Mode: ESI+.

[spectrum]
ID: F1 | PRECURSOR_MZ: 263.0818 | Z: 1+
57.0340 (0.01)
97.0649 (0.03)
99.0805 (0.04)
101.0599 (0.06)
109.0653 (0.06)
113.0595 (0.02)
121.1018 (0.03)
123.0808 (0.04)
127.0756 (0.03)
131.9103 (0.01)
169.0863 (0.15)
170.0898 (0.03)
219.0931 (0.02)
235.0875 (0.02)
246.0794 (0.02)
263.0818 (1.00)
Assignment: Mass differences fit CO to 235.0875, CO2 to 219.0931. Low-mass fragments fit 121.1018 C9H13+, 109.0653 C7H9O+, 57.0340 C3H5O+. Ranked ion formulas (unconfirmed): C9H21KO4P+ 0.11. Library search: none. RT 4.7 min.

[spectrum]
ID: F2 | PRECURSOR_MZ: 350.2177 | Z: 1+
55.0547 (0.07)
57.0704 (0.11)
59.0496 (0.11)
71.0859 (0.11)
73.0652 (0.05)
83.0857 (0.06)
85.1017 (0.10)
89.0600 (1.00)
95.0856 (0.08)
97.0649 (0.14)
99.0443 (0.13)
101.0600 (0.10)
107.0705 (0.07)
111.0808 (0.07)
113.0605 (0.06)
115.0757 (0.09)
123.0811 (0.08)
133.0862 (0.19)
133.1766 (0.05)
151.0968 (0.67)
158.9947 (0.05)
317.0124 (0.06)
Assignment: C16H32NO7+; most likely C16H28O7 as [M+NH4]+. No structure assigned. Estimated probability 0.83. RT 6.9 min.
Annotated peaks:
  m/z 55.0547 C4H7+
  m/z 57.0704 C4H9+
  m/z 59.0496 C3H7O+
  m/z 71.0859 C5H11+
  m/z 73.0652 C4H9O+
  m/z 83.0857 C6H11+
  m/z 85.1017 C6H13+
  m/z 89.0600 C4H9O2+
  m/z 95.0856 C7H11+
  m/z 97.0649 C6H9O+
  m/z 99.0443 C5H7O2+
  m/z 101.0600 C5H9O2+
  m/z 107.0705 C4H11O3+
  m/z 111.0808 C7H11O+
  m/z 113.0605 C6H9O2+
  m/z 115.0757 C6H11O2+
  m/z 133.0862 C6H13O3+
  m/z 151.0968 C6H15O4+

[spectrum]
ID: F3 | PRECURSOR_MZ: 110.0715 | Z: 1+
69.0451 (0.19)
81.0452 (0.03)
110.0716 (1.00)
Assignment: The ion is C5H8N3+. A better scan would help confirm this. Estimated probability 0.98. RT 8.0 min.
Annotated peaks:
  m/z 69.0451 C3H5N2+ (C2H3N lost)
  m/z 81.0452 C4H5N2+ (CH3N lost)
  m/z 110.0716 C5H8N3+ (precursor)

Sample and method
Organism or sample type: Homo sapiens
Mass spectrometer: Q Exactive
Run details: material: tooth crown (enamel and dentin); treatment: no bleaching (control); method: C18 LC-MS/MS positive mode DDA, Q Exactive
Data set: phase 3 300 human teeth samples
